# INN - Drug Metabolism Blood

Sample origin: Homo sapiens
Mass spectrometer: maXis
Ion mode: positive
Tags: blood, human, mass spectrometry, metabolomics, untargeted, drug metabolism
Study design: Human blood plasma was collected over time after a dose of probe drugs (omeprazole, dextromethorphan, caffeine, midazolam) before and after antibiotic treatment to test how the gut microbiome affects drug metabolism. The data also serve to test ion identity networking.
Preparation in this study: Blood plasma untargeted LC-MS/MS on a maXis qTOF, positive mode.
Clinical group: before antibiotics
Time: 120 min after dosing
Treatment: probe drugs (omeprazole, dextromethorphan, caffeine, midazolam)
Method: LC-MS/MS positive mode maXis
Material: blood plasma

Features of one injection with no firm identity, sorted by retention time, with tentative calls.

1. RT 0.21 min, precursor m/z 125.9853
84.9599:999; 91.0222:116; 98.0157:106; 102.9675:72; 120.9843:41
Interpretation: Reads as calcium adduct ion (CaC3H4NO2+).

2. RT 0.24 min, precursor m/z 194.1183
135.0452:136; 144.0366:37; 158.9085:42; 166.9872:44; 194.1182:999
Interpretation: Tentative composition C11H16NO2+.
Annotated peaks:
  194.1182 C11H16NO2+ (precursor)
  135.0452 C8H7O2+ loss of C3H9N

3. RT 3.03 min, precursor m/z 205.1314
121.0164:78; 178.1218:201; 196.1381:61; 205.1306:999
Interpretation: Ion formula C10H18N2NaO+; adduct and structure open. This scan alone may not settle the call.
Annotated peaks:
  205.1306 C10H18N2NaO+ (precursor)
  178.1218 C9H17NNaO+ loss of HCN

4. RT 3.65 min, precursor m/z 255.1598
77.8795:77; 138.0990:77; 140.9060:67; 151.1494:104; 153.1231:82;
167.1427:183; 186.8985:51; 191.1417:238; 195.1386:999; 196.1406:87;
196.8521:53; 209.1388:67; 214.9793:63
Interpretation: Tentative composition C12H24NaO4+. This scan alone may not settle the call.
Annotated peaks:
  195.1386 C12H19O2+ loss of H5NaO2
  191.1417 C11H20NaO+ loss of CH2O2 + H2O
  167.1427 C11H19O+ loss of CH5NaO3
  153.1231 C8H18NaO+ loss of C4H6O3
  151.1494 C11H19+ loss of CH5NaO4

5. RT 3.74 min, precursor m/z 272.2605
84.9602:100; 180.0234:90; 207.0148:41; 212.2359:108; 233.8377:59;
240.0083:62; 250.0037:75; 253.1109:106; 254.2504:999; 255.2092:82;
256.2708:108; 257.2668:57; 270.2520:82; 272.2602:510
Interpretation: Tentative composition C16H34NO2+.
Candidates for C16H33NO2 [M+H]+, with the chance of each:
  3-dehydrohexadecasphinganine, CCCCCCCCCCCCCC(=O)C(N)CO: 10%
  none of these: 90%
Annotated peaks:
  272.2602 C16H34NO2+ (precursor)
  254.2504 C16H32NO+ loss of H2O
  212.2359 C14H30N+ loss of C2H4O2

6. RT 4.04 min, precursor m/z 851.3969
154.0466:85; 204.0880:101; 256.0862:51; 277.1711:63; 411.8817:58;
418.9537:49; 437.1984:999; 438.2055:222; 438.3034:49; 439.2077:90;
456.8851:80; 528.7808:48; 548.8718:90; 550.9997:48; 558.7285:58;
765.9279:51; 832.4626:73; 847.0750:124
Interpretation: Tentative composition C48H60NaO12+. This scan alone may not settle the call.
Candidates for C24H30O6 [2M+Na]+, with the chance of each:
  Eplerenone, COC(=O)C1CC2=CC(=O)CCC2(C)C23OC2CC2(C)C(CCC24CCC(=O)O4)C13: 30%
  none of these: 70%

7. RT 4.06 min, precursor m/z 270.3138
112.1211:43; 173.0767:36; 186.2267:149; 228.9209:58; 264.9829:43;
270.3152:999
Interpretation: Ion formula C18H40N+; adduct and structure open. This scan alone may not settle the call.

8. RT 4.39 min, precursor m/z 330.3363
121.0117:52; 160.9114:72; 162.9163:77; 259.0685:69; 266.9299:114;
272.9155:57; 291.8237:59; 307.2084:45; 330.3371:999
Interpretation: Tentative composition C20H44NO2+. This scan alone may not settle the call.

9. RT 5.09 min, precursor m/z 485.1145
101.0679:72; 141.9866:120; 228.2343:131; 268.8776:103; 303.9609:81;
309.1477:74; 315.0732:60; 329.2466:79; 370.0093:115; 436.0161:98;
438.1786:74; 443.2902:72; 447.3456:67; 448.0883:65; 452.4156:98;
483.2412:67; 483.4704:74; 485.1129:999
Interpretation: Tentative composition C23H21F3N2NaO3S+. This ion alone may not settle the call.

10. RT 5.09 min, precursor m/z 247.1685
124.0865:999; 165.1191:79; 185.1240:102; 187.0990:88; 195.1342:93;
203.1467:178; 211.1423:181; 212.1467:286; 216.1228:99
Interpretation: Tentative composition C12H19N6+. This scan alone may not settle the call.
Annotated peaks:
  216.1228 C11H14N5+ loss of CH5N
  195.1342 C8H15N6+ loss of C4H4
  187.0990 C10H11N4+ loss of C2H8N2
  124.0865 C6H10N3+ loss of C6H9N3

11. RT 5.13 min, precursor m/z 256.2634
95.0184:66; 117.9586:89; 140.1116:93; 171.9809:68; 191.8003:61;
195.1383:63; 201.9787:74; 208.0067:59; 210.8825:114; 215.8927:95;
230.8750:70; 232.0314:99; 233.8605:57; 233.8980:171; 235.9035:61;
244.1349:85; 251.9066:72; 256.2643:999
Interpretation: Tentative composition C16H34NO+. This scan alone may not settle the call.

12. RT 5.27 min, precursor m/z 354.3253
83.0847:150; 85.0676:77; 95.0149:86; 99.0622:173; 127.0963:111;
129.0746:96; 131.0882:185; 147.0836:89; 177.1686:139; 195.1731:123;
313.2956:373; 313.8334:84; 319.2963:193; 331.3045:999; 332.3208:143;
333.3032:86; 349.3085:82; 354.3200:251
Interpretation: No confident match or formula.

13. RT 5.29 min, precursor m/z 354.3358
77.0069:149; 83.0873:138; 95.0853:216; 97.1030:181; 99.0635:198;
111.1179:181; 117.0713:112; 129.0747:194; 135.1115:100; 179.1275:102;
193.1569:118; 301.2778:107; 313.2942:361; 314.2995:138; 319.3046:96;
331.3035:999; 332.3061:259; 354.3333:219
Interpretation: Ion formula C22H44NO2+; adduct and structure open. This scan alone may not settle the call. Some main peaks are unassigned, so the spectrum may be mixed.

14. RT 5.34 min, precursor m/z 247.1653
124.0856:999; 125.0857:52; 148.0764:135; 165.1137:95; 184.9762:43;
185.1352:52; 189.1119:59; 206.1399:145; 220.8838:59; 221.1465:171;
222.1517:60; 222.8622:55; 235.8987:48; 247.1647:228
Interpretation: Tentative composition C12H19N6+. This scan alone may not settle the call.
Annotated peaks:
  247.1647 C12H19N6+ (precursor)
  206.1399 C10H16N5+ loss of C2H3N
  189.1119 C10H13N4+ loss of C2H6N2
  165.1137 C8H13N4+ loss of C4H6N2
  124.0856 C6H10N3+ loss of C6H9N3

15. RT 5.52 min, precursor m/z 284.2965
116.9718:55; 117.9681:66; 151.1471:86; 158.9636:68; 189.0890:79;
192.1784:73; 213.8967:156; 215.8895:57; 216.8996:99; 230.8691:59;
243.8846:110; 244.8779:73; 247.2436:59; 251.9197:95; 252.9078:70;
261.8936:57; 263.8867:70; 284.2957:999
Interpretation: Tentative composition C18H38NO+. This scan alone may not settle the call.

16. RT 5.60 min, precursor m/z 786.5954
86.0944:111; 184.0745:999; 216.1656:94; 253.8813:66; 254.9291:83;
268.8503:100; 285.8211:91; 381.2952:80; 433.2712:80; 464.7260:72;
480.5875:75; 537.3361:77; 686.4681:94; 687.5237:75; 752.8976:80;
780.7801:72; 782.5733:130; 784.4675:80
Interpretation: Tentative composition C44H85NO8P+.
Annotated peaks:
  686.4681 C37H69NO8P+ loss of C7H16
  433.2712 C22H42O6P+

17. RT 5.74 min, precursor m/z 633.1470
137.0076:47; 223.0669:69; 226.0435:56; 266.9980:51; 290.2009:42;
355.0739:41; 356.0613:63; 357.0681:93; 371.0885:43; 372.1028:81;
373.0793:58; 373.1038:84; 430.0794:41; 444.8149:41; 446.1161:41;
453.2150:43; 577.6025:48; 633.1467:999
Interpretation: Tentative composition C27H30NaO16+.
Annotated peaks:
  633.1467 C27H30NaO16+ (precursor)
  373.1038 C21H18NaO5+
  371.0885 C21H16NaO5+
  355.0739 C8H19O15+
  137.0076 C3H5O6+

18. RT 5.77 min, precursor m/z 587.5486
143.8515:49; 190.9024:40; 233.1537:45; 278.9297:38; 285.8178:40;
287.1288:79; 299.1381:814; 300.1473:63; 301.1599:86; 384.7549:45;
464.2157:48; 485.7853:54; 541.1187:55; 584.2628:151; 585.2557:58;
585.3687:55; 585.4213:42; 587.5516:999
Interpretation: Ion formula C36H72N2NaO2+; adduct and structure open. This ion alone may not settle the call.

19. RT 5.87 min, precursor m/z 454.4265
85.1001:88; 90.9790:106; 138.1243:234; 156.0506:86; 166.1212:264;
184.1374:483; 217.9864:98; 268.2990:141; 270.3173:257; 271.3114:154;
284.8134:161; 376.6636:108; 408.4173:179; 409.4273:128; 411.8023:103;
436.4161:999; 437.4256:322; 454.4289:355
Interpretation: Ion formula C28H56NO3+; adduct and structure open. This scan alone may not settle the call.
Annotated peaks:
  454.4289 C28H56NO3+ (precursor)
  436.4161 C28H54NO2+ loss of H2O
  408.4173 C27H54NO+ loss of CH2O2
  270.3173 C18H40N+ loss of C10H16O3
  268.2990 C18H38N+ loss of C10H18O3
  166.1212 C10H16NO+
  85.1001 C6H13+

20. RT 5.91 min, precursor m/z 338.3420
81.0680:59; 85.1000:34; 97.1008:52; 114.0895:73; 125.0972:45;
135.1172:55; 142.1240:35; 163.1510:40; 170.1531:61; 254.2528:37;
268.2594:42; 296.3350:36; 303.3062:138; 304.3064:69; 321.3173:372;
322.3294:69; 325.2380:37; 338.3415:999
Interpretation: A weak lead: FA 22:1 amide, C22H43NO, [M+H]+.
Annotated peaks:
  338.3415 C22H44NO+ (precursor)
  321.3173 C22H41O+ loss of NH3
  303.3062 C22H39+ loss of H2O + NH3
  170.1531 C10H20NO+ loss of C12H24
  142.1240 C8H16NO+ loss of C14H28
  135.1172 C10H15+
  125.0972 C8H13O+
  114.0895 C6H12NO+
  97.1008 C7H13+
  85.1000 C6H13+

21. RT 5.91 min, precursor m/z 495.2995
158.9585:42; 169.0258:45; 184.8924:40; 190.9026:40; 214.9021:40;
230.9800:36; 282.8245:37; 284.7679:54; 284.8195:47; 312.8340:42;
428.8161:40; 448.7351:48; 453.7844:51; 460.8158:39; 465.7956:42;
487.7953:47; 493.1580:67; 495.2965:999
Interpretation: Ion formula C29H45NaO3P+; adduct and structure open. This ion alone may not settle the call.

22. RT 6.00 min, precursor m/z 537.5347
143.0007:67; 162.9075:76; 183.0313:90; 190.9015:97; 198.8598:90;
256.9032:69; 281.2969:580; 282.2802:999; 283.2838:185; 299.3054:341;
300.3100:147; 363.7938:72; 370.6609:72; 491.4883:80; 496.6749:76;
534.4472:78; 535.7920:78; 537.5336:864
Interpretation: Tentative composition C34H69N2O2+.
Candidates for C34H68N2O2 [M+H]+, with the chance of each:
  N-[2-(hexadecanoylamino)ethyl]hexadecanamide, CCCCCCCCCCCCCCCC(=O)NCCNC(=O)CCCCCCCCCCCCCCC: 32%
  none of these: 68%
Annotated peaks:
  537.5336 C34H69N2O2+ (precursor)
  491.4883 C32H63N2O+ loss of C2H6O
  299.3054 C18H39N2O+
  282.2802 C18H36NO+
  281.2969 C18H37N2+

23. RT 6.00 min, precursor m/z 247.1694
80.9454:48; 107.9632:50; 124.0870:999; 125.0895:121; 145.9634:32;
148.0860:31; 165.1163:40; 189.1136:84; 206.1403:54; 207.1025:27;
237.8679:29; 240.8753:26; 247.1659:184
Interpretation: Tentative composition C12H19N6+. This scan alone may not settle the call.
Annotated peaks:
  247.1659 C12H19N6+ (precursor)
  206.1403 C10H16N5+ loss of C2H3N
  189.1136 C10H13N4+ loss of C2H6N2
  124.0870 C6H10N3+ loss of C6H9N3

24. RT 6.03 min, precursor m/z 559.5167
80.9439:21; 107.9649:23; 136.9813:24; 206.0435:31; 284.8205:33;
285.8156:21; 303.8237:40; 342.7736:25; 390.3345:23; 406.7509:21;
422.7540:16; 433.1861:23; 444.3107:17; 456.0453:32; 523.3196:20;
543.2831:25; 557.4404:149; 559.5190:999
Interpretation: Tentative composition C34H68N2NaO2+. This ion alone may not settle the call.

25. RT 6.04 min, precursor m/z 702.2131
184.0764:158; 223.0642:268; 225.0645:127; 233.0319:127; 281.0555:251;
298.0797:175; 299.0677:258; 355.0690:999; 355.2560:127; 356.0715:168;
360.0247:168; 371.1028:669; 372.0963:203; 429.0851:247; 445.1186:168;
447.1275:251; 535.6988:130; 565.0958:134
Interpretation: Likely siloxane background ion. This scan alone may not settle the call.
